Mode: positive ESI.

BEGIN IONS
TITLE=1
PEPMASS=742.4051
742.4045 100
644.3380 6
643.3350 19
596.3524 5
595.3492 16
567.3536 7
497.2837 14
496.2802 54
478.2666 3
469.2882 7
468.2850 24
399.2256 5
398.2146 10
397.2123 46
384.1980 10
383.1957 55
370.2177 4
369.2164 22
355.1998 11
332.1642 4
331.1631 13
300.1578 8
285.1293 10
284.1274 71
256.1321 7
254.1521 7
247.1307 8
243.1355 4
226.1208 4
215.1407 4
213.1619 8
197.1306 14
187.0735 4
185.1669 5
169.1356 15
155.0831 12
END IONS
[M+H]+ of C33H55N7O12; a weak lead is CCC(C)C(NC(=O)C(CCC(=O)O)NC(=O)CNC(=O)C1CCCN1C(=O)C(N)C(C)C)C(=O)NC(C(=O)NC(CCC(=O)O)C(=O)O)C(C)C or something close to it. It comes off at 3.2 min.
Assigned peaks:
155.0831: C7H11N2O2+
169.1356: C9H17N2O+
185.1669: C10H21N2O+
643.3350: C28H47N6O11+ (loss of C5H9NO)
742.4045: precursor
Candidates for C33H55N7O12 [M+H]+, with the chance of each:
CCC(C)C(NC(=O)C(CCC(=O)O)NC(=O)CNC(=O)C1CCCN1C(=O)C(N)C(C)C)C(=O)NC(C(=O)NC(CCC(=O)O)C(=O)O)C(C)C: 62%
CC(C)CC(NC(=O)C(CCC(=O)O)NC(=O)CNC(=O)C1CCCN1C(=O)C(N)C(C)C)C(=O)NC(C(=O)NC(CCC(=O)O)C(=O)O)C(C)C (in silico): 3%
none of these: 35%

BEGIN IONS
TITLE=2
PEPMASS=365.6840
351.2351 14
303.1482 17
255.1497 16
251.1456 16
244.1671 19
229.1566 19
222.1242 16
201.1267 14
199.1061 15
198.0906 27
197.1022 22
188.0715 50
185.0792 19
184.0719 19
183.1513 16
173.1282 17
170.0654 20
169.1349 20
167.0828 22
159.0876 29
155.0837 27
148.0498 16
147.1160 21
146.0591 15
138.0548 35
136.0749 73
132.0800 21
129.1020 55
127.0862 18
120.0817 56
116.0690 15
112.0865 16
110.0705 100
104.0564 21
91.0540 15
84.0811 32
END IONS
Fragments with one fitting formula: 116.0690 C5H10NO2+, 84.0811 C5H10N+. It comes off at 3.2 min.

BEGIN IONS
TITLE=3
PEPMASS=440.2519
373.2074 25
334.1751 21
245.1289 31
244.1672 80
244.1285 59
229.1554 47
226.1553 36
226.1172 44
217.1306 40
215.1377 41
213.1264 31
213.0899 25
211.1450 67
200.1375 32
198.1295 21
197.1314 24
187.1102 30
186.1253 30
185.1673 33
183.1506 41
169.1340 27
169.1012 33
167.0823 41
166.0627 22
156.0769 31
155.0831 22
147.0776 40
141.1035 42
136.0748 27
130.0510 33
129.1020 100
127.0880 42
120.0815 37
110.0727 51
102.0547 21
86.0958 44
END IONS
Likely formula C20H33N5O6 ([M+H]+, ion C20H34N5O6+). This scan alone may not settle the call. It comes off at 3.2 min.
Assigned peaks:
86.0958: C5H12N+
102.0547: C4H8NO2+
120.0815: C8H10N+
127.0880: C6H11N2O+
129.1020: C6H13N2O+
130.0510: C5H8NO3+
136.0748: C8H10NO+
141.1035: C7H13N2O+
147.0776: C5H11N2O3+
155.0831: C7H11N2O2+
156.0769: C6H10N3O2+
167.0823: C8H11N2O2+
169.1012: C13H13+
169.1340: C9H17N2O+
183.1506: C10H19N2O+
197.1314: C15H17+
198.1295: C14H16N+
200.1375: C9H18N3O2+
211.1450: C11H19N2O2+
213.0899: C14H13O2+
213.1264: C15H17O+
217.1306: C8H17N4O3+
226.1553: C11H20N3O2+
229.1554: C11H21N2O3+
244.1285: C10H18N3O4+
245.1289: C14H17N2O2+
373.2074: C16H29N4O6+ (loss of C4H5N)
Candidates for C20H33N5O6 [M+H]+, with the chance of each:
CCC(C)C(NC(=O)C1CCCN1C(=O)C1CCCN1C(=O)C(N)CC(N)=O)C(=O)O (in silico): 6%
CC(C)CC(NC(=O)C1CCCN1C(=O)C1CCCN1C(=O)C(N)CC(N)=O)C(=O)O (in silico): 4%
none of these: 90%

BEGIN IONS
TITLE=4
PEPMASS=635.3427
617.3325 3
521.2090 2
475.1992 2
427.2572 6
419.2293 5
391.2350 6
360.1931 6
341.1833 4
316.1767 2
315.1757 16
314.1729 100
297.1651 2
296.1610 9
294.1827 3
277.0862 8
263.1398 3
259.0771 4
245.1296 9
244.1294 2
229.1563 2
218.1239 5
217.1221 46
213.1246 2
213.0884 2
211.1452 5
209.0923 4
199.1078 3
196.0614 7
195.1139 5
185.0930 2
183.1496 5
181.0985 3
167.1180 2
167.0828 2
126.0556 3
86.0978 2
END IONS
Likely formula C30H46N6O9 ([M+H]+, ion C30H47N6O9+). It comes off at 3.3 min.
Assigned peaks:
183.1496: C10H19N2O+
195.1139: C10H15N2O2+
211.1452: C11H19N2O2+
245.1296: C14H17N2O2+
296.1610: C14H22N3O4+
360.1931: C19H26N3O4+
Candidates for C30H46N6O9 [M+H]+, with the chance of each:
CC(C)CC(NC(=O)C1CCCN1C(=O)C1CCC(=O)N1)C(=O)N1CCCC1C(=O)N1CCCC1C(=O)NC(C(=O)O)C(C)O (in silico): 10%
CCC(C)C(NC(=O)C1CCCN1C(=O)C1CCC(=O)N1)C(=O)N1CCCC1C(=O)N1CCCC1C(=O)NC(C(=O)O)C(C)O (in silico): 3%
none of these: 87%

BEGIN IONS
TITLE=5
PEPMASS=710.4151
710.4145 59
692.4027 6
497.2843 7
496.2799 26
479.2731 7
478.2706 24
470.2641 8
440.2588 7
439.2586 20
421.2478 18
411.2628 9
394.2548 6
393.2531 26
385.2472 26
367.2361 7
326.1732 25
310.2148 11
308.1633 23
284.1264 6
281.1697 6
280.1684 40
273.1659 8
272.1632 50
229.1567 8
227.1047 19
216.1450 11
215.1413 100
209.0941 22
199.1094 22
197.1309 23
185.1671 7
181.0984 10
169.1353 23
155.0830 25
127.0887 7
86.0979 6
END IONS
[M+H]+ of C33H55N7O10; a weak lead is CC(C)CC(NC(=O)C(NC(=O)C1CCCN1C(=O)C(N)CCC(=O)O)C(C)C)C(=O)NCC(=O)N1CCCC1C(=O)NC(C(=O)O)C(C)C or something close to it. Class: Polypeptides. It comes off at 3.5 min.
Assigned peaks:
86.0979: C5H12N+
155.0830: C7H11N2O2+
169.1353: C9H17N2O+
181.0984: C9H13N2O2+
185.1671: C10H21N2O+
199.1094: C9H15N2O3+
496.2799: C23H38N5O7+
692.4027: C33H54N7O9+ (loss of H2O)
710.4145: precursor
Candidates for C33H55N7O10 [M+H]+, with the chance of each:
CC(C)CC(NC(=O)C(NC(=O)C1CCCN1C(=O)C(N)CCC(=O)O)C(C)C)C(=O)NCC(=O)N1CCCC1C(=O)NC(C(=O)O)C(C)C: 66%
none of these: 34%

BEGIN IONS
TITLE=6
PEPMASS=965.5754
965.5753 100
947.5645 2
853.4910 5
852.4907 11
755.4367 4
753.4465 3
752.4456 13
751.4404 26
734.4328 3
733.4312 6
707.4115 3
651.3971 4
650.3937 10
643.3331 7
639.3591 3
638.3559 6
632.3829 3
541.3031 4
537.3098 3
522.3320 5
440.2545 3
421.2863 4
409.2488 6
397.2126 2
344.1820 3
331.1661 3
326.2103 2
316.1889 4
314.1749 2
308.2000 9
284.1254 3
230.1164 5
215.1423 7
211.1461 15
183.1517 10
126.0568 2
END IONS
Likely formula C45H76N10O13 ([M+H]+, ion C45H77N10O13+). It comes off at 3.5 min.
Assigned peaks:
126.0568: C6H8NO2+
215.1423: C15H19O+
947.5645: C45H75N10O12+ (loss of H2O)
965.5753: precursor
Candidates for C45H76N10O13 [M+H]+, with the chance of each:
CCC(C)C(N)C(=O)N1CCCC1C(=O)N1CCCC1C(=O)NC(CC(C)C)C(=O)NC(C(=O)NC(CCC(N)=O)C(=O)NC(C(=O)N1CCCC1C(=O)NC(C(=O)O)C(C)C)C(C)O)C(C)O: 51%
none of these: 49%

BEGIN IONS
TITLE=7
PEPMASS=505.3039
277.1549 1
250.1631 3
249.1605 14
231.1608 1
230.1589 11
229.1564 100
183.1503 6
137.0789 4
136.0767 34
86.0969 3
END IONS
[M+H]+ of C26H40N4O6; a weak lead is CCC(C)C(NC(=O)C1CCCN1C(=O)C(NC(=O)C(N)Cc1ccc(O)cc1)C(C)CC)C(=O)O or something close to it. Class: Polypeptides. It comes off at 3.6 min.
Assigned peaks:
136.0767: C8H10NO+
183.1503: C10H19N2O+
249.1605: C14H21N2O2+
Candidates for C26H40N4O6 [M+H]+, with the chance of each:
CCC(C)C(NC(=O)C1CCCN1C(=O)C(NC(=O)C(N)Cc1ccc(O)cc1)C(C)CC)C(=O)O: 38%
CCC(C)C(NC(=O)C1CCCN1C(=O)C(CC(C)C)NC(=O)C(N)Cc1ccc(O)cc1)C(=O)O (in silico): 3%
CCC(C)C(NC(=O)C(N)Cc1ccc(O)cc1)C(=O)N1CCCC1C(=O)NC(CC(C)C)C(=O)O (in silico): 3%
none of these: 56%

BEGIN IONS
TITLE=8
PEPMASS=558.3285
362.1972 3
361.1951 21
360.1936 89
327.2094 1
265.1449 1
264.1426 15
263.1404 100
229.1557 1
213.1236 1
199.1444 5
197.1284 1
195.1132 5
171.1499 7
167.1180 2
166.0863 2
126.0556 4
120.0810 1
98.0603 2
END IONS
Likely CC(C)C(N)C(=O)NC(C(=O)N1CCCC1C(=O)N1CCCC1C(=O)NC(Cc1ccccc1)C(=O)O)C(C)C or a close isomer (C29H43N5O6, [M+H]+). Class: Polypeptides. It comes off at 3.6 min.
Assigned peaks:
126.0556: C6H8NO2+
171.1499: C9H19N2O+
195.1132: C10H15N2O2+
199.1444: C10H19N2O2+
360.1936: C19H26N3O4+
Candidates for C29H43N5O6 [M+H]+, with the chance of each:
CC(C)C(N)C(=O)NC(C(=O)N1CCCC1C(=O)N1CCCC1C(=O)NC(Cc1ccccc1)C(=O)O)C(C)C: 78%
none of these: 22%

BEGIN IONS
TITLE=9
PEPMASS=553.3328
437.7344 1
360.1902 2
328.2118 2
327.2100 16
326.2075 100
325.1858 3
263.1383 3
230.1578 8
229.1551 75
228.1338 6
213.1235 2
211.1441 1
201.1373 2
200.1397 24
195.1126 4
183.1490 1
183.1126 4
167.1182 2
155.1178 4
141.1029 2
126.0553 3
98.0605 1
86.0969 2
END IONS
Likely formula C26H44N6O7 ([M+H]+, ion C26H45N6O7+). It comes off at 3.6 min.
Assigned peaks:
195.1126: C10H15N2O2+
200.1397: C9H18N3O2+
228.1338: C10H18N3O3+
229.1551: C11H21N2O3+
Candidates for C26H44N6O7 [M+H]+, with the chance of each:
CCC(C)C(NC(=O)C(N)CC(N)=O)C(=O)N1CCCC1C(=O)N1CCCC1C(=O)NC(CC(C)C)C(=O)O: 47%
none of these: 53%

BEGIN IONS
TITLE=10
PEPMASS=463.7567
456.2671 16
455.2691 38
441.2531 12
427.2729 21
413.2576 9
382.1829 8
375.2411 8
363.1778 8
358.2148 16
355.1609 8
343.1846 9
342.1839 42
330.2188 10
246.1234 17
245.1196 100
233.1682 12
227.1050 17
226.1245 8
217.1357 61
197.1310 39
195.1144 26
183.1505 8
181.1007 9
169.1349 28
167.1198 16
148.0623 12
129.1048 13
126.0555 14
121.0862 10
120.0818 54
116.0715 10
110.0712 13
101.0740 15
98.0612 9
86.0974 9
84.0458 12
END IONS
Fragments with one fitting formula: 167.1198 C9H15N2O+, 116.0715 C5H10NO2+, 86.0974 C5H12N+, 84.0458 C4H6NO+. It comes off at 3.8 min.

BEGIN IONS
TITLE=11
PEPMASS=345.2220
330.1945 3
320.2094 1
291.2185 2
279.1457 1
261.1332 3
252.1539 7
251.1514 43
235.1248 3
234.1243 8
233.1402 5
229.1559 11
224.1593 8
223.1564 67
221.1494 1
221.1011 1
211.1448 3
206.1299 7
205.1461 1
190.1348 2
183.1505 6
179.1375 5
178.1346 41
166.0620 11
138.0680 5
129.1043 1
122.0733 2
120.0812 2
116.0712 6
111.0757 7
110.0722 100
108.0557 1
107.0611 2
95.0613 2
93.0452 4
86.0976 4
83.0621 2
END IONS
Reads as magnesium adduct ion (MgC13H34N2O5Na+). It comes off at 3.8 min.

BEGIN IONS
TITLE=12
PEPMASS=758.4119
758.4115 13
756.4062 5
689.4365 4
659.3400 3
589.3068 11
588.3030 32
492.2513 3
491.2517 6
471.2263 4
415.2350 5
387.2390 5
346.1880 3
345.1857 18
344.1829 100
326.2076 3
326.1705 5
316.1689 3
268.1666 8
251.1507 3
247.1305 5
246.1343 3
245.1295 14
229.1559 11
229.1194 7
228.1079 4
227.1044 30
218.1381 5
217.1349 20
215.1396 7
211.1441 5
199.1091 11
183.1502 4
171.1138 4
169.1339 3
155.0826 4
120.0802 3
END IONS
Likely formula C37H55N7O10 ([M+H]+, ion C37H56N7O10+). Class: Carboxylic acids and derivatives. It comes off at 3.8 min.
Assigned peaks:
155.0826: C7H11N2O2+
171.1138: C8H15N2O2+
183.1502: C10H19N2O+
199.1091: C9H15N2O3+
211.1441: C11H19N2O2+
215.1396: C10H19N2O3+
217.1349: C13H17N2O+
229.1559: C11H21N2O3+
245.1295: C14H17N2O2+
Candidates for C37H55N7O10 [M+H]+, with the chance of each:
CC(NC(=O)C(N)C(C)C)C(=O)N1CCCC1C(=O)NC(Cc1ccccc1)C(=O)N1CCCC1C(=O)NC(CCC(=O)O)C(=O)NC(C(=O)O)C(C)C (in silico): 22%
none of these: 78%

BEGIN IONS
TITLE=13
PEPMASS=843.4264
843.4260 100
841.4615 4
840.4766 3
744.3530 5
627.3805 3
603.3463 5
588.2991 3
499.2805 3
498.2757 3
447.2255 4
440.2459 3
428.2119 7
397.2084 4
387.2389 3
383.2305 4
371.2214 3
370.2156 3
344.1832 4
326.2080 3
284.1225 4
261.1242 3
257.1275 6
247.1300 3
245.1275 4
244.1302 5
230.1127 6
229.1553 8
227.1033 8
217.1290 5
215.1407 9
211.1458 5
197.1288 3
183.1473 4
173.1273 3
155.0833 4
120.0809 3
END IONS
Ion formula probably C38H60N8NaO12+. Another ion of the same compound would help confirm this. It comes off at 3.8 min.
Assigned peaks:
120.0809: C8H10N+
843.4260: precursor

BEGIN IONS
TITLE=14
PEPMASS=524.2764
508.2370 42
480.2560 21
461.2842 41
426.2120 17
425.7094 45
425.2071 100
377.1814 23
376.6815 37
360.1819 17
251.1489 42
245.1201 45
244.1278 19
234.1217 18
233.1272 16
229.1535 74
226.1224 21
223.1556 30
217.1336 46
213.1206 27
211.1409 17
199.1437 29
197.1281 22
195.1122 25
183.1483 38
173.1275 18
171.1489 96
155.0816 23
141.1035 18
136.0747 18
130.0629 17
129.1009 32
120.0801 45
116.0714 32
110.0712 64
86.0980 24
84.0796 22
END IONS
Fragments with one fitting formula: 116.0714 C5H10NO2+, 86.0980 C5H12N+, 84.0796 C5H10N+. It comes off at 3.9 min.

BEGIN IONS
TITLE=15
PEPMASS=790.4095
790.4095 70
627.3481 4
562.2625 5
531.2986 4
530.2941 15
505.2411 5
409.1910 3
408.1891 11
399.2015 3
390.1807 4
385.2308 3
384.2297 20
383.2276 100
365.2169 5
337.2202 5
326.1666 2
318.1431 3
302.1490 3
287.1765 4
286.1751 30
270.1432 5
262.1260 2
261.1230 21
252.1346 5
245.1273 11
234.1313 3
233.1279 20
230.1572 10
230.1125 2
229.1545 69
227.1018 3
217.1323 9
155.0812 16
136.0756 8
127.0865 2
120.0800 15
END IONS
Likely CCC(C)C(NC(=O)C1CCCN1C(=O)CNC(=O)C1CCCN1C(=O)C(Cc1ccccc1)NC(=O)C1CCCN1C(=O)C(N)Cc1ccc(O)cc1)C(=O)O or a close isomer (C41H55N7O9, [M+H]+). It comes off at 4.0 min.
Assigned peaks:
120.0800: C8H10N+
136.0756: C8H10NO+
155.0812: C7H11N2O2+
229.1545: C11H21N2O3+
233.1279: C13H17N2O2+
252.1346: C12H18N3O3+
261.1230: C14H17N2O3+
790.4095: precursor
Candidates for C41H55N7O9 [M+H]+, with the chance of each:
CCC(C)C(NC(=O)C1CCCN1C(=O)CNC(=O)C1CCCN1C(=O)C(Cc1ccccc1)NC(=O)C1CCCN1C(=O)C(N)Cc1ccc(O)cc1)C(=O)O: 73%
none of these: 27%

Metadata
Source given for the study: environmental samples
MS platform: maXis
Preparation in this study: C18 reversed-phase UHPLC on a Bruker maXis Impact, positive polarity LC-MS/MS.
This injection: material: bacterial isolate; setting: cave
Title: Cave Bacteria Metabolic Profiling
Keywords: Cave Bacteria
Accession: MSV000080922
